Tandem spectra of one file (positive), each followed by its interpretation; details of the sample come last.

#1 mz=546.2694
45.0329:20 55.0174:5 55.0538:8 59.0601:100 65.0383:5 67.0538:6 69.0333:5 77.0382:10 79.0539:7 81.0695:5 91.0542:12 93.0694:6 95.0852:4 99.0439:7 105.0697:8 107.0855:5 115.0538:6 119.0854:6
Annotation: Small ions: 119.0854 C9H11+, 105.0697 C8H9+, 99.0439 C5H7O2+, 91.0542 C7H7+, 81.0695 C6H9+, 79.0539 C6H7+, 77.0382 C6H5+, 69.0333 C4H5O+, 59.0601 C2H7N2+. It comes off at 7.2 min.

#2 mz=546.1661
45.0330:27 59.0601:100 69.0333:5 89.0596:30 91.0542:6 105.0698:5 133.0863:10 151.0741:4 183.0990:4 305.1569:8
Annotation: Small ions: 91.0542 C7H7+, 89.0596 C4H9O2+, 69.0333 C4H5O+, 59.0601 C2H7N2+. It comes off at 7.1 min.

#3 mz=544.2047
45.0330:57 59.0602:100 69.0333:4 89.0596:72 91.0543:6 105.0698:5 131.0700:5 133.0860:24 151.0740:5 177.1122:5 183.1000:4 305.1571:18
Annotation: Small ions: 91.0543 C7H7+, 89.0596 C4H9O2+, 59.0602 C2H7N2+. It comes off at 7.1 min.

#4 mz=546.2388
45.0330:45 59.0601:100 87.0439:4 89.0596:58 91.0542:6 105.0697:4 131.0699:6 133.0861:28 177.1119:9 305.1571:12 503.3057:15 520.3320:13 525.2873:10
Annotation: Small ions: 131.0699 C6H11O3+, 91.0542 C7H7+, 89.0596 C4H9O2+, 59.0601 C2H7N2+. It comes off at 7.1 min.

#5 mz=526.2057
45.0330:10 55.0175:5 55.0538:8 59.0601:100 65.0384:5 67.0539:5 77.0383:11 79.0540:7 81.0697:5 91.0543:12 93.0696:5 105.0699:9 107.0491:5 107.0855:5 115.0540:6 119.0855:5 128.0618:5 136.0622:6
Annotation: Small ions: 136.0622 C5H6N5+, 119.0855 C9H11+, 115.0540 C9H7+, 105.0699 C8H9+, 93.0696 C7H9+, 91.0543 C7H7+, 79.0540 C6H7+, 77.0383 C6H5+, 67.0539 C5H7+, 59.0601 C2H7N2+, 55.0538 C4H7+. It comes off at 7.0 min.

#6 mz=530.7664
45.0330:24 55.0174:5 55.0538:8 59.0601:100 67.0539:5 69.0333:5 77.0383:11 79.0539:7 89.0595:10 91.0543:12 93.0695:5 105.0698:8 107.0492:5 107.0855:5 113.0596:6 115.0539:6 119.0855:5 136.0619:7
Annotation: Small ions: 136.0619 C5H6N5+, 119.0855 C9H11+, 115.0539 C9H7+, 113.0596 C6H9O2+, 107.0492 C7H7O+, 105.0698 C8H9+, 91.0543 C7H7+, 89.0595 C4H9O2+, 79.0539 C6H7+, 77.0383 C6H5+, 69.0333 C4H5O+, 67.0539 C5H7+, 59.0601 C2H7N2+, 55.0538 C4H7+, 55.0174 C3H3O+. It comes off at 6.9 min.

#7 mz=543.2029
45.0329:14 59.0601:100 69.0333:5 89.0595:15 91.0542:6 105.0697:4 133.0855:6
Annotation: Small ions: 91.0542 C7H7+, 89.0595 C4H9O2+, 59.0601 C2H7N2+. It comes off at 7.1 min.

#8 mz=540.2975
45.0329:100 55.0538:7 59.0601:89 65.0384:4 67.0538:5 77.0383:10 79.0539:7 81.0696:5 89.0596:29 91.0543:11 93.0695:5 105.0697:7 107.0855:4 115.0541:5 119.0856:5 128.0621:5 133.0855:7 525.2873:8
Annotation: Small ions: 119.0856 C9H11+, 115.0541 C9H7+, 105.0697 C8H9+, 93.0695 C7H9+, 91.0543 C7H7+, 89.0596 C4H9O2+, 79.0539 C6H7+, 77.0383 C6H5+, 59.0601 C2H7N2+. It comes off at 7.1 min.

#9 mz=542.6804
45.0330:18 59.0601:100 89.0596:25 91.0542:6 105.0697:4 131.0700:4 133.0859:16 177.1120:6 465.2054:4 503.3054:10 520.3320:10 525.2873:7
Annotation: Small ions: 91.0542 C7H7+, 89.0596 C4H9O2+, 59.0601 C2H7N2+. It comes off at 7.1 min.

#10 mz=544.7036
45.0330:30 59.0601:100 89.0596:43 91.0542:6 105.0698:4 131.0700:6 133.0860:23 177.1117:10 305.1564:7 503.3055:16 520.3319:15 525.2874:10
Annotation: Small ions: 131.0700 C6H11O3+, 91.0542 C7H7+, 89.0596 C4H9O2+, 59.0601 C2H7N2+. It comes off at 7.1 min.

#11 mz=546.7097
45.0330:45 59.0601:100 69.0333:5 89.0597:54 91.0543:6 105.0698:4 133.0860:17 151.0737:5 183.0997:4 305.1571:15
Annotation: Small ions: 91.0543 C7H7+, 89.0597 C4H9O2+, 69.0333 C4H5O+, 59.0601 C2H7N2+. It comes off at 7.1 min.

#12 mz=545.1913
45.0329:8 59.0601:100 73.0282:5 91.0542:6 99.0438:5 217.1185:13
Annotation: Small ions: 99.0438 C5H7O2+, 91.0542 C7H7+, 59.0601 C2H7N2+. It comes off at 7.2 min.

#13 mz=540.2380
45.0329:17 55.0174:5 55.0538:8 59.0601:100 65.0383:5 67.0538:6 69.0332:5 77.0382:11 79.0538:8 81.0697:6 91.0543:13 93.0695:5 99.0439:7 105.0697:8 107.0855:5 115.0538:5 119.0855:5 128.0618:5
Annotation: Small ions: 119.0855 C9H11+, 115.0538 C9H7+, 105.0697 C8H9+, 99.0439 C5H7O2+, 91.0543 C7H7+, 81.0697 C6H9+, 79.0538 C6H7+, 77.0382 C6H5+, 69.0332 C4H5O+, 65.0383 C5H5+, 59.0601 C2H7N2+. It comes off at 7.2 min.

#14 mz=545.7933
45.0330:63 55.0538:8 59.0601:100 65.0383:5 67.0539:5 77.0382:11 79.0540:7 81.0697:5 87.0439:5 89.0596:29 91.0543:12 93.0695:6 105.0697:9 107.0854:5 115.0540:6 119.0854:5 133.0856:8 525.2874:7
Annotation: Small ions: 119.0854 C9H11+, 115.0540 C9H7+, 105.0697 C8H9+, 93.0695 C7H9+, 91.0543 C7H7+, 89.0596 C4H9O2+, 81.0697 C6H9+, 79.0540 C6H7+, 77.0382 C6H5+, 67.0539 C5H7+, 65.0383 C5H5+, 59.0601 C2H7N2+. It comes off at 7.1 min.

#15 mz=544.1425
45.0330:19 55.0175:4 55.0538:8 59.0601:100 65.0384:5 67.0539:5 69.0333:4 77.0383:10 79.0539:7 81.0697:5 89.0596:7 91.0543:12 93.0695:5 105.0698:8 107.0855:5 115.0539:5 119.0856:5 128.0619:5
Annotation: Small ions: 119.0856 C9H11+, 115.0539 C9H7+, 105.0698 C8H9+, 93.0695 C7H9+, 91.0543 C7H7+, 89.0596 C4H9O2+, 81.0697 C6H9+, 79.0539 C6H7+, 77.0383 C6H5+, 67.0539 C5H7+, 59.0601 C2H7N2+. It comes off at 7.0 min.

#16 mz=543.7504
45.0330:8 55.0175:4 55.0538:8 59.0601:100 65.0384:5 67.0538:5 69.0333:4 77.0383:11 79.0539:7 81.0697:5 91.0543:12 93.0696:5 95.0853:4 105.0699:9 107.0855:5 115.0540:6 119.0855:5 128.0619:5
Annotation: Small ions: 119.0855 C9H11+, 115.0540 C9H7+, 105.0699 C8H9+, 93.0696 C7H9+, 91.0543 C7H7+, 79.0539 C6H7+, 77.0383 C6H5+, 67.0538 C5H7+, 59.0601 C2H7N2+, 55.0538 C4H7+. It comes off at 7.0 min.

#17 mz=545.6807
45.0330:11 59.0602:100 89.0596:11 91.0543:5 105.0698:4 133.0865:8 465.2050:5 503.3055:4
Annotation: Small ions: 89.0596 C4H9O2+, 59.0602 C2H7N2+. It comes off at 7.0 min.

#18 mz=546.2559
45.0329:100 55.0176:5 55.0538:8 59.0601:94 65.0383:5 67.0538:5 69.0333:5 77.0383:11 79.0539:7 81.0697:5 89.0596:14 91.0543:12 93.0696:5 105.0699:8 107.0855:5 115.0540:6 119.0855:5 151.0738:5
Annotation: Small ions: 119.0855 C9H11+, 115.0540 C9H7+, 107.0855 C8H11+, 105.0699 C8H9+, 93.0696 C7H9+, 91.0543 C7H7+, 89.0596 C4H9O2+, 79.0539 C6H7+, 77.0383 C6H5+, 67.0538 C5H7+, 59.0601 C2H7N2+, 55.0538 C4H7+, 55.0176 C3H3O+. It comes off at 7.1 min.

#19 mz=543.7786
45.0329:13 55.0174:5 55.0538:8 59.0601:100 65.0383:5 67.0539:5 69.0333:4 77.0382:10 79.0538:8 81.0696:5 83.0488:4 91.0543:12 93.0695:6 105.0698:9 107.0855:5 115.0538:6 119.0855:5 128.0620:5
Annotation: Small ions: 119.0855 C9H11+, 105.0698 C8H9+, 93.0695 C7H9+, 91.0543 C7H7+, 81.0696 C6H9+, 79.0538 C6H7+, 77.0382 C6H5+, 59.0601 C2H7N2+. It comes off at 7.0 min.

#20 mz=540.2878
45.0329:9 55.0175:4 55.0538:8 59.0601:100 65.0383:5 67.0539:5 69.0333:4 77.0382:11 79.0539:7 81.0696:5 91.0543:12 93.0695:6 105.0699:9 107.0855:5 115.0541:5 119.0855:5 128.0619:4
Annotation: Small ions: 119.0855 C9H11+, 115.0541 C9H7+, 105.0699 C8H9+, 93.0695 C7H9+, 91.0543 C7H7+, 79.0539 C6H7+, 77.0382 C6H5+, 67.0539 C5H7+, 65.0383 C5H5+, 59.0601 C2H7N2+, 55.0538 C4H7+. It comes off at 7.0 min.

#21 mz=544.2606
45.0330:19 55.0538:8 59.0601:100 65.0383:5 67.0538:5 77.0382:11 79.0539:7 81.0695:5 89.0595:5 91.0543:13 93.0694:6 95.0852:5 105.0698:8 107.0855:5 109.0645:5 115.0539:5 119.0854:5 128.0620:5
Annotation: Small ions: 119.0854 C9H11+, 115.0539 C9H7+, 107.0855 C8H11+, 105.0698 C8H9+, 91.0543 C7H7+, 89.0595 C4H9O2+, 79.0539 C6H7+, 77.0382 C6H5+, 67.0538 C5H7+, 65.0383 C5H5+, 59.0601 C2H7N2+, 55.0538 C4H7+. It comes off at 7.2 min.

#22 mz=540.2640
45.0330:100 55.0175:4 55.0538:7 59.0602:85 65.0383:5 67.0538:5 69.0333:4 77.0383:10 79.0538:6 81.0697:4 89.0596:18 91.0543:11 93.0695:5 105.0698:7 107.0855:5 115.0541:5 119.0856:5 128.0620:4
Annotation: Small ions: 115.0541 C9H7+, 105.0698 C8H9+, 93.0695 C7H9+, 91.0543 C7H7+, 89.0596 C4H9O2+, 79.0538 C6H7+, 77.0383 C6H5+, 59.0602 C2H7N2+, 55.0538 C4H7+. It comes off at 7.1 min.

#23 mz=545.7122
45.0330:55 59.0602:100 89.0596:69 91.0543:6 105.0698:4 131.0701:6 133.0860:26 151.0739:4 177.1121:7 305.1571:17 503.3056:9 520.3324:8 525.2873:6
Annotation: Small ions: 131.0701 C6H11O3+, 91.0543 C7H7+, 89.0596 C4H9O2+, 59.0602 C2H7N2+. It comes off at 7.1 min.

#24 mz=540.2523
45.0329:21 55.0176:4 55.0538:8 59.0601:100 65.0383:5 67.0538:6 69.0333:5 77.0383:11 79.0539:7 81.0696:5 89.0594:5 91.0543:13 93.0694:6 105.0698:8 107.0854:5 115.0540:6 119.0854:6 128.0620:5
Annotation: Formula candidates: C29H38N3O5S+ (80% of fragment height); C23H39N3NaO10+ (80% of fragment height). Small ions: 119.0854 C9H11+, 115.0540 C9H7+, 107.0854 C8H11+, 105.0698 C8H9+, 91.0543 C7H7+, 89.0594 C4H9O2+, 81.0696 C6H9+, 79.0539 C6H7+, 77.0383 C6H5+, 67.0538 C5H7+, 65.0383 C5H5+, 59.0601 C2H7N2+. It comes off at 7.2 min.

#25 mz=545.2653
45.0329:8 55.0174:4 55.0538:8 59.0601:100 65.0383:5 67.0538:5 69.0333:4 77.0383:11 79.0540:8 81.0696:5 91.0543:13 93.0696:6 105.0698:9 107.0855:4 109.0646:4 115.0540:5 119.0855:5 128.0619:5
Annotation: Small ions: 119.0855 C9H11+, 115.0540 C9H7+, 105.0698 C8H9+, 93.0696 C7H9+, 91.0543 C7H7+, 79.0540 C6H7+, 77.0383 C6H5+, 67.0538 C5H7+, 65.0383 C5H5+, 59.0601 C2H7N2+, 55.0538 C4H7+. It comes off at 7.0 min.

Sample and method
Source given for the study: Water
Preparation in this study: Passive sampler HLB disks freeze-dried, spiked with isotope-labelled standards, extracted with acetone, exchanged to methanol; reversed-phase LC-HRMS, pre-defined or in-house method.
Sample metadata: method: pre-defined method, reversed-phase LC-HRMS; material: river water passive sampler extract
